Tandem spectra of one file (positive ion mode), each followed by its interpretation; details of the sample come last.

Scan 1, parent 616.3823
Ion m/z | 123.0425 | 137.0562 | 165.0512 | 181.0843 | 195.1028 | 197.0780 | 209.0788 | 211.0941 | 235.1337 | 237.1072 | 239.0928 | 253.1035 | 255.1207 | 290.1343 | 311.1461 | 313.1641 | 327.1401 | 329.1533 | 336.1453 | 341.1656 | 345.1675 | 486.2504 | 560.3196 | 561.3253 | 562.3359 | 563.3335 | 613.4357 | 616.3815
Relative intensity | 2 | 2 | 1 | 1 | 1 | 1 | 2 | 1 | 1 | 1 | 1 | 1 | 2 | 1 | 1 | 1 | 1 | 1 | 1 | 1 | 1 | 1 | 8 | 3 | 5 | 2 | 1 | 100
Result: Mass differences fit C4H8 to 560.3196. Observed at 6.4 min.

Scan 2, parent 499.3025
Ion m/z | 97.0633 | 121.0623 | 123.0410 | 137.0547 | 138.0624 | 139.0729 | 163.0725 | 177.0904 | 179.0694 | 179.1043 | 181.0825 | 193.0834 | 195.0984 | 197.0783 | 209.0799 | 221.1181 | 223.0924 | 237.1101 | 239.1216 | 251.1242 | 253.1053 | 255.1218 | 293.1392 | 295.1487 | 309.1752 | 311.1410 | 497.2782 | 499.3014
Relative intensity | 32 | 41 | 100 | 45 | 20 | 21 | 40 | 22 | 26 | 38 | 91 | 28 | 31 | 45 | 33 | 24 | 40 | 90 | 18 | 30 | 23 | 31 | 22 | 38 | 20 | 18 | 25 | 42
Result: Best ion formula, uncertain: C28H44NaO6+. This scan alone may not settle the call. Observed at 6.4 min.
Peak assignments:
m/z 499.3014 C28H44NaO6+ (precursor)
m/z 295.1487 C14H24NaO5+
m/z 293.1392 C16H21O5+
m/z 251.1242 C12H20NaO4+
m/z 221.1181 C13H17O3+
m/z 179.1043 C9H16NaO2+
m/z 177.0904 C11H13O2+
m/z 163.0725 C8H12NaO2+
m/z 139.0729 C6H12NaO2+
m/z 121.0623 C6H10NaO+
m/z 97.0633 C4H10NaO+

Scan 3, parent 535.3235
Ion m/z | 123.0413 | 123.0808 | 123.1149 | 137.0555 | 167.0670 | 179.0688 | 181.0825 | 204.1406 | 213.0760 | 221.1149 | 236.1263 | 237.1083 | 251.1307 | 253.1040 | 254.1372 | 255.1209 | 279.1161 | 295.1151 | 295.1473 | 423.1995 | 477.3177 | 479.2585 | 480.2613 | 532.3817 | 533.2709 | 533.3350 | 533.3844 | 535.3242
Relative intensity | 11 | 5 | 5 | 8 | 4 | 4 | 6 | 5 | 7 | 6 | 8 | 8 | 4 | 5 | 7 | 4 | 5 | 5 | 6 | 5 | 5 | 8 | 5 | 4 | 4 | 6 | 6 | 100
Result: Ion C28H48NaO8+, likely [M+Na]+ of C28H48O8; structure open. This ion alone may not settle the call. Observed at 6.4 min.
Peak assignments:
m/z 535.3242 C28H48NaO8+ (precursor)
m/z 479.2585 C24H40NaO8+ (loss of C4H8)
m/z 423.1995 C20H32NaO8+
m/z 253.1040 C11H18NaO5+
m/z 221.1149 C11H18NaO3+
m/z 213.0760 C10H13O5+
m/z 167.0670 C7H12NaO3+
m/z 123.0808 C8H11O+

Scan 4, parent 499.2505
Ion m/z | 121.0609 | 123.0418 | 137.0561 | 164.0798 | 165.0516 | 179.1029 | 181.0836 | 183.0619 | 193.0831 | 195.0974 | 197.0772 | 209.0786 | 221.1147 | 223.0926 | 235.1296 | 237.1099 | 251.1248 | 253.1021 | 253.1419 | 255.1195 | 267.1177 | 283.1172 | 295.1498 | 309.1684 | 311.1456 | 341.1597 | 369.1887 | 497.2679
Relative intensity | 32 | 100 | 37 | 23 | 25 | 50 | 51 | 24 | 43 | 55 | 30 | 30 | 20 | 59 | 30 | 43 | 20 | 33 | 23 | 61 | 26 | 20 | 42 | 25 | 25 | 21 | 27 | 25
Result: Candidate ion formulas, none certain: C23H40NaO10+ (score 0.13, explains 96%). Observed at 6.6 min.

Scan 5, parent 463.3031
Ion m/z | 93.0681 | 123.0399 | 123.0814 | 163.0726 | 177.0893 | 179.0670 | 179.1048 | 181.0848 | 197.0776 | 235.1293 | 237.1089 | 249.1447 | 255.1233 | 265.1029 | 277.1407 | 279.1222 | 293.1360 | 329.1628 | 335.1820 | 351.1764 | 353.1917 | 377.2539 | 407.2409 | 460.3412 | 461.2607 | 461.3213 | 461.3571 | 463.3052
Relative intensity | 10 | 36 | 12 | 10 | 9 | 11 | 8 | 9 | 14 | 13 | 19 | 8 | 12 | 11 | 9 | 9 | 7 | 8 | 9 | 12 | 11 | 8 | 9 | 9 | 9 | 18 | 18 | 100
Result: Mass differences fit C4H8 to 407.2409. Small ions: 123.0814 C8H11O+. Observed at 6.6 min.

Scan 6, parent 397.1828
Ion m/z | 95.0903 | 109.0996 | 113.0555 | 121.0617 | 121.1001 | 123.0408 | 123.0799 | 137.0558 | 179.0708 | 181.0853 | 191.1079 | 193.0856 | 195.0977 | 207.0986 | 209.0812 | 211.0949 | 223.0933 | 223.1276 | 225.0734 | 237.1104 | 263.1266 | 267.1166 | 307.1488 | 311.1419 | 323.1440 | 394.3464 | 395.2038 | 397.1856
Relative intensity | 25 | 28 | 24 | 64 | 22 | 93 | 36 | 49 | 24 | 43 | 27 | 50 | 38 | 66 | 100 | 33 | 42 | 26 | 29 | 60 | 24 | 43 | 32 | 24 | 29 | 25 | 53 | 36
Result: Ion C18H30NaO8+, likely [M+Na]+ of C18H30O8; structure open. This scan alone may not settle the call. Observed at 6.6 min.
Peak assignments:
m/z 397.1856 C18H30NaO8+ (precursor)
m/z 323.1440 C15H24NaO6+ (loss of C3H6O2)
m/z 307.1488 C15H24NaO5+ (loss of C3H6O3)
m/z 225.0734 C9H14NaO5+
m/z 207.0986 C10H16NaO3+
m/z 123.0799 C8H11O+
m/z 121.1001 C9H13+
m/z 121.0617 C6H10NaO+

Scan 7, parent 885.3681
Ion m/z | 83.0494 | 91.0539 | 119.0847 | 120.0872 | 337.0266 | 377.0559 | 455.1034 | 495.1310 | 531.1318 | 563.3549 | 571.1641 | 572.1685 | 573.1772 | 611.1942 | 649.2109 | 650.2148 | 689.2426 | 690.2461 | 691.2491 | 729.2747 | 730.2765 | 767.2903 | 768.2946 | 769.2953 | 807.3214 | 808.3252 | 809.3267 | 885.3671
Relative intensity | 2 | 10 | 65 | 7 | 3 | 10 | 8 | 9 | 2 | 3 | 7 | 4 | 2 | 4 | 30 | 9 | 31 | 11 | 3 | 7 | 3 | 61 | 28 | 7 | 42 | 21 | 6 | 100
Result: Tentatively CC(C)(c1ccccc1)c1ccc(OP2(=O)OCC3(CO2)COP(=O)(Oc2ccc(C(C)(C)c4ccccc4)cc2C(C)(C)c2ccccc2)OC3)c(C(C)(C)c2ccccc2)c1 (C53H58O8P2, [M+H]+). Observed at 6.6 min.
Chance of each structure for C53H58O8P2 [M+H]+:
CC(C)(c1ccccc1)c1ccc(OP2(=O)OCC3(CO2)COP(=O)(Oc2ccc(C(C)(C)c4ccccc4)cc2C(C)(C)c2ccccc2)OC3)c(C(C)(C)c2ccccc2)c1: 0.55
other: 0.45
Peak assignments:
m/z 885.3671 C53H59O8P2+ (precursor)
m/z 807.3214 C47H53O8P2+ (loss of C6H6)
m/z 729.2747 C41H47O8P2+
m/z 119.0847 C9H11+
m/z 91.0539 C7H7+

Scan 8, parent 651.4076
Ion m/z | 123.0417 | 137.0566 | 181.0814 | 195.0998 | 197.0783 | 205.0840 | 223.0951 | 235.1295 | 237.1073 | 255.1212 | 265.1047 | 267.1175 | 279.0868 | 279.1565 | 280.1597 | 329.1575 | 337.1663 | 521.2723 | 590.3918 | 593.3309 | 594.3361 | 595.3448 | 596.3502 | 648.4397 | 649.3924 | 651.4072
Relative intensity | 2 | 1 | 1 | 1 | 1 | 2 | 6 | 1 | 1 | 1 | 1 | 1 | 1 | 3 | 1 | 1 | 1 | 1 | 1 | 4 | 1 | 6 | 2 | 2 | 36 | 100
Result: Candidate ion formulas, none certain: C34H60NaO10+ (score 0.12, explains 89%). Mass differences fit C4H8 to 595.3448. Observed at 6.7 min.

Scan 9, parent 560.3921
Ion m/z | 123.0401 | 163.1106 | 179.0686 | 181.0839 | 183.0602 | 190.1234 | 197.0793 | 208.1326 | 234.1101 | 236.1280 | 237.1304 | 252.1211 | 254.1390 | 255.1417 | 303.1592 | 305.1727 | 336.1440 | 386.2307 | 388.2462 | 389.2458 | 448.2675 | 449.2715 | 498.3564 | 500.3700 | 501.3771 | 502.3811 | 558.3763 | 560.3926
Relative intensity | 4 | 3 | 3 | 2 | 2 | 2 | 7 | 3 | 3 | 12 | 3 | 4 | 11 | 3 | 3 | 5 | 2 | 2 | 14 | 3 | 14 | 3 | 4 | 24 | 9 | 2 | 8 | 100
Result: Best ion formula, uncertain: C31H55NNaO6+. This scan alone may not settle the call. Observed at 6.7 min.
Peak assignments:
m/z 560.3926 C31H55NNaO6+ (precursor)
m/z 500.3700 C29H51NNaO4+ (loss of C2H4O2)
m/z 448.2675 C23H39NNaO6+
m/z 388.2462 C21H35NNaO4+
m/z 386.2307 C21H33NNaO4+
m/z 303.1592 C18H23O4+
m/z 254.1390 C13H20NO4+
m/z 236.1280 C13H18NO3+
m/z 234.1101 C11H17NNaO3+
m/z 208.1326 C12H18NO2+
m/z 190.1234 C12H16NO+
m/z 163.1106 C11H15O+

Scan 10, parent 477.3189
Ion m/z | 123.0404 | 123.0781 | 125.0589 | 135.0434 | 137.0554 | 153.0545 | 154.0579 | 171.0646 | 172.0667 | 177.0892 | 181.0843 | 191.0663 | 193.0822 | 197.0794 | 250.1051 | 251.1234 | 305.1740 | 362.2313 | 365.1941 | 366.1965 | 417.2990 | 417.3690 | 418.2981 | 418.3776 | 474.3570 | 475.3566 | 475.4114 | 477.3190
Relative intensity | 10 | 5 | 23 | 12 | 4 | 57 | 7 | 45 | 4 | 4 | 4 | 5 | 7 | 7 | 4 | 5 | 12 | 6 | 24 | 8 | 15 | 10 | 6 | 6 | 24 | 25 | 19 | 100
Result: Ion C26H46NaO6+, likely [M+Na]+ of C26H46O6; structure open. This scan alone may not settle the call. Observed at 6.7 min.
Peak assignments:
m/z 477.3190 C26H46NaO6+ (precursor)
m/z 365.1941 C18H30NaO6+
m/z 305.1740 C16H26NaO4+
m/z 251.1234 C12H20NaO4+
m/z 191.0663 C9H12NaO3+
m/z 177.0892 C9H14NaO2+
m/z 171.0646 C8H11O4+
m/z 153.0545 C8H9O3+
m/z 135.0434 C8H7O2+
m/z 125.0589 C7H9O2+
m/z 123.0781 C6H12NaO+

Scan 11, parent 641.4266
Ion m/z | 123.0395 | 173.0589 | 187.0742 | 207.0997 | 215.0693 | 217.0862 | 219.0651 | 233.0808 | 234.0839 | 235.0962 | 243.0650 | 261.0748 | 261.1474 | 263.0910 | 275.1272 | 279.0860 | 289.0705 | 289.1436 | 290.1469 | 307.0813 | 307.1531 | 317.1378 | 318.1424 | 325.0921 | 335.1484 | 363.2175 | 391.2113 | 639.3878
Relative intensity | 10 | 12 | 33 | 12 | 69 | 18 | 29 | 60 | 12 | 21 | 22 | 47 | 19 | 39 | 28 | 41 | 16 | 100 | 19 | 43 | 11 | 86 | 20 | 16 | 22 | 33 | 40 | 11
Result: Best ion formula, uncertain: C35H61O10+. This ion alone may not settle the call. Observed at 6.8 min.
Peak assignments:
m/z 363.2175 C21H31O5+
m/z 335.1484 C18H23O6+
m/z 325.0921 C15H17O8+
m/z 317.1378 C18H21O5+
m/z 307.1531 C17H23O5+
m/z 307.0813 C15H15O7+
m/z 289.1436 C17H21O4+
m/z 289.0705 C15H13O6+
m/z 279.0860 C14H15O6+
m/z 275.1272 C16H19O4+
m/z 263.0910 C14H15O5+
m/z 261.1474 C16H21O3+
m/z 261.0748 C14H13O5+
m/z 243.0650 C14H11O4+
m/z 235.0962 C13H15O4+
m/z 233.0808 C13H13O4+
m/z 219.0651 C12H11O4+
m/z 217.0862 C13H13O3+
m/z 215.0693 C13H11O3+
m/z 207.0997 C12H15O3+
m/z 187.0742 C12H11O2+
m/z 173.0589 C11H9O2+

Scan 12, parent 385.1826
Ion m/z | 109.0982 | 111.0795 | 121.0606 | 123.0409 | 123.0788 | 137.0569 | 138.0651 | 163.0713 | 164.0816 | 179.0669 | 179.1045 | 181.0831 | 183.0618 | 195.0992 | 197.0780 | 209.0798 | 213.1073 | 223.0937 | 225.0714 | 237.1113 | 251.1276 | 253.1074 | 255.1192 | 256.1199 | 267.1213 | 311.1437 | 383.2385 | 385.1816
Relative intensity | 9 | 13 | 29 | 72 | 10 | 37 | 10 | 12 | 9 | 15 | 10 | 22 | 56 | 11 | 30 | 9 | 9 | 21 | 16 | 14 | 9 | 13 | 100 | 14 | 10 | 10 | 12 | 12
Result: Best ion formula, uncertain: C17H30NaO8+. Observed at 6.8 min.
Peak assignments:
m/z 385.1816 C17H30NaO8+ (precursor)
m/z 311.1437 C14H24NaO6+ (loss of C3H6O2)
m/z 251.1276 C14H19O4+
m/z 225.0714 C9H14NaO5+
m/z 183.0618 C7H12NaO4+
m/z 179.1045 C9H16NaO2+
m/z 123.0788 C6H12NaO+
m/z 111.0795 C7H11O+

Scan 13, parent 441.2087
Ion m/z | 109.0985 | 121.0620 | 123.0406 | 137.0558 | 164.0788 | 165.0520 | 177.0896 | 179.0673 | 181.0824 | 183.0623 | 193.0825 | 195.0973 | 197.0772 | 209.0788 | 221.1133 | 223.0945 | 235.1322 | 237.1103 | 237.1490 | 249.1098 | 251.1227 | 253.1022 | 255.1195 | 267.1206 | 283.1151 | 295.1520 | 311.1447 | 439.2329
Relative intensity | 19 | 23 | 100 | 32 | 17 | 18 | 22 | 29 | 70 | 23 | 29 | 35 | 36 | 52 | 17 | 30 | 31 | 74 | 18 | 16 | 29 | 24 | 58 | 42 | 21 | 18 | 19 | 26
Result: Ion C20H34NaO9+, likely [M+Na]+ of C20H34O9; structure open. This scan alone may not settle the call. Observed at 6.9 min.
Peak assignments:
m/z 311.1447 C14H24NaO6+
m/z 295.1520 C14H24NaO5+
m/z 253.1022 C11H18NaO5+
m/z 249.1098 C12H18NaO4+
m/z 237.1490 C14H21O3+
m/z 235.1322 C14H19O3+
m/z 221.1133 C11H18NaO3+
m/z 183.0623 C7H12NaO4+
m/z 177.0896 C11H13O2+
m/z 165.0520 C7H10NaO3+
m/z 121.0620 C6H10NaO+

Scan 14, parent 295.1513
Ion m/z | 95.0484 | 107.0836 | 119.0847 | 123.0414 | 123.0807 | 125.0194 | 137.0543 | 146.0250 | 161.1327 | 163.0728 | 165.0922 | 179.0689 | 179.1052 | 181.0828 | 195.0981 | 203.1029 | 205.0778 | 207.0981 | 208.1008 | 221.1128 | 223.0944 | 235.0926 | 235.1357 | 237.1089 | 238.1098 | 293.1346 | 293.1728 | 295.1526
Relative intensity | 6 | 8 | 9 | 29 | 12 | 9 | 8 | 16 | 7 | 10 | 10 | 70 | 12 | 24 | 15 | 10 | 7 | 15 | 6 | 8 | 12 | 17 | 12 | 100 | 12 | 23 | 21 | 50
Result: Best ion formula, uncertain: C14H24NaO5+. Observed at 7.0 min.
Chance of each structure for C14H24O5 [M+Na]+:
1,2-bis[(4S)-2,2-dimethyl-1,3-dioxolan-4-yl]but-3-en-2-ol, C=CC(O)(CC1COC(C)(C)O1)C1COC(C)(C)O1: 0.15
other: 0.85
Peak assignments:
m/z 295.1526 C14H24NaO5+ (precursor)
m/z 235.0926 C11H16NaO4+ (loss of C3H8O)
m/z 221.1128 C11H18NaO3+ (loss of C3H6O2)
m/z 207.0981 C10H16NaO3+ (loss of C4H8O2)
m/z 203.1029 C11H16NaO2+ (loss of C3H8O3)
m/z 163.0728 C8H12NaO2+
m/z 161.1327 C12H17+
m/z 123.0807 C8H11O+
m/z 119.0847 C9H11+
m/z 95.0484 C6H7O+

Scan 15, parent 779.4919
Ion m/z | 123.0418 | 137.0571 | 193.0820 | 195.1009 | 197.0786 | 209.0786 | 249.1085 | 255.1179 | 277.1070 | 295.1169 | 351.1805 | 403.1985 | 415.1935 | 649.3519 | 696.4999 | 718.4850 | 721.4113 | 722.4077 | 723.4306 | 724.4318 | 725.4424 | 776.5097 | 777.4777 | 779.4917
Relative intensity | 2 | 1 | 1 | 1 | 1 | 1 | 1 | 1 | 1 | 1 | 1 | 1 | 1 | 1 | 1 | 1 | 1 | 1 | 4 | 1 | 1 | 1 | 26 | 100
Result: Best ion formula, uncertain: C43H71O12+. This scan alone may not settle the call. Observed at 7.0 min.

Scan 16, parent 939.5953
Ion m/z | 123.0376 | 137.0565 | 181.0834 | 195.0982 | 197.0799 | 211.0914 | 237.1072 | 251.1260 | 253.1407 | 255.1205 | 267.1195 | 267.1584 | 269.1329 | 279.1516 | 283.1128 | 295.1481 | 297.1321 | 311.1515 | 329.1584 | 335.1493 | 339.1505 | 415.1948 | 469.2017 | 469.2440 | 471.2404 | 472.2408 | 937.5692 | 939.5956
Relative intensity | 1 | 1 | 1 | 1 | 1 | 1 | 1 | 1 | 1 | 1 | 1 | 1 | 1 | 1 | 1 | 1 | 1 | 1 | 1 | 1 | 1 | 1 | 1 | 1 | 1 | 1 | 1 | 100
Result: Best ion formula, uncertain: C56H84NaO10+. This ion alone may not settle the call. Observed at 7.0 min.
Peak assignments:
m/z 939.5956 C56H84NaO10+ (precursor)
m/z 469.2440 C24H37O9+
m/z 335.1493 C18H23O6+
m/z 295.1481 C23H19+
m/z 269.1329 C21H17+
m/z 267.1584 C15H23O4+
m/z 267.1195 C12H20NaO5+
m/z 253.1407 C12H22NaO4+

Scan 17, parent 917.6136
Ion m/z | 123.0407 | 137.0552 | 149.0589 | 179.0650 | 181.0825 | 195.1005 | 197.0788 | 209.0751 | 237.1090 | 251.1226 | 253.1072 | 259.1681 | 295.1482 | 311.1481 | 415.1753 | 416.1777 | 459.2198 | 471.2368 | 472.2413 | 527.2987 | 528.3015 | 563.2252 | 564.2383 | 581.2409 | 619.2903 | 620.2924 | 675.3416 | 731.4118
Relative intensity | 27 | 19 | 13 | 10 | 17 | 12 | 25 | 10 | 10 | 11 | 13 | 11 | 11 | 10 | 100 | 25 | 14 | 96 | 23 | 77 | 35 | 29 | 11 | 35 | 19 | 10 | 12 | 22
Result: Tentatively CC(C)(C)c1cc(CCC(=O)OCC(CO)(COC(=O)CCc2cc(C(C)(C)C)c(O)c(C(C)(C)C)c2)COC(=O)CCc2cc(C(C)(C)C)c(O)c(C(C)(C)C)c2)cc(C(C)(C)C)c1O (C56H84O10, [M+H]+). This scan alone may not settle the call. Observed at 7.0 min.
Chance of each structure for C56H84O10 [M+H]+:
CC(C)(C)c1cc(CCC(=O)OCC(CO)(COC(=O)CCc2cc(C(C)(C)C)c(O)c(C(C)(C)C)c2)COC(=O)CCc2cc(C(C)(C)C)c(O)c(C(C)(C)C)c2)cc(C(C)(C)C)c1O: 0.68
other: 0.32
Peak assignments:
m/z 731.4118 C44H59O9+
m/z 620.2924 C36H44O9+•
m/z 619.2903 C36H43O9+
m/z 581.2409 C32H37O10+
m/z 564.2383 C32H36O9+•
m/z 563.2252 C32H35O9+
m/z 527.2987 C31H43O7+
m/z 471.2368 C27H35O7+
m/z 459.2198 C22H35O10+
m/z 415.1753 C23H27O7+
m/z 311.1481 C16H23O6+
m/z 295.1482 C23H19+
m/z 259.1681 C17H23O2+
m/z 253.1072 C13H17O5+
m/z 149.0589 C9H9O2+

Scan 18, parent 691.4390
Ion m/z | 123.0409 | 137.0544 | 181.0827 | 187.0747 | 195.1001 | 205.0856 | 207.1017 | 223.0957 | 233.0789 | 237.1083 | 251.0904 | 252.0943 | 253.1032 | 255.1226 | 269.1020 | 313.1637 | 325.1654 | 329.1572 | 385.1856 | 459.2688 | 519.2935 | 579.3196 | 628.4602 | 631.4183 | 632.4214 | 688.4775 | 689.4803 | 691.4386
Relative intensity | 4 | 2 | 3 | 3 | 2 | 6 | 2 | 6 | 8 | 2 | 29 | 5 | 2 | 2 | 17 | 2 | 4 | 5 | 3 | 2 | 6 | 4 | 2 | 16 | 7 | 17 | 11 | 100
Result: Ion C37H64NaO10+, likely [M+Na]+ of C37H64O10; structure open. Observed at 7.0 min.
Peak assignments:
m/z 691.4386 C37H64NaO10+ (precursor)
m/z 519.2935 C27H44NaO8+
m/z 459.2688 C25H40NaO6+
m/z 385.1856 C19H29O8+
m/z 325.1654 C17H25O6+
m/z 269.1020 C13H17O6+
m/z 253.1032 C11H18NaO5+
m/z 207.1017 C12H15O3+
m/z 205.0856 C12H13O3+
m/z 187.0747 C12H11O2+

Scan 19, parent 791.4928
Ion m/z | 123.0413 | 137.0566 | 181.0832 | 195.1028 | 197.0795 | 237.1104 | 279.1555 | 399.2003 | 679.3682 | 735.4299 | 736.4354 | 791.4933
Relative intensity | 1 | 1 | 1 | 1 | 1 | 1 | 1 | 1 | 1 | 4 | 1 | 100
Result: Best ion formula, uncertain: C42H72NaO12+. This scan alone may not settle the call. Observed at 7.1 min.
Peak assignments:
m/z 791.4933 C42H72NaO12+ (precursor)
m/z 735.4299 C38H64NaO12+ (loss of C4H8)
m/z 679.3682 C34H56NaO12+
m/z 279.1555 C14H24NaO4+

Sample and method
Acquired on: impact HD
Sample metadata: run type: blank
Title: Metabolomic fungi samples grown on a Cheerios-based medium UPDATED
Repository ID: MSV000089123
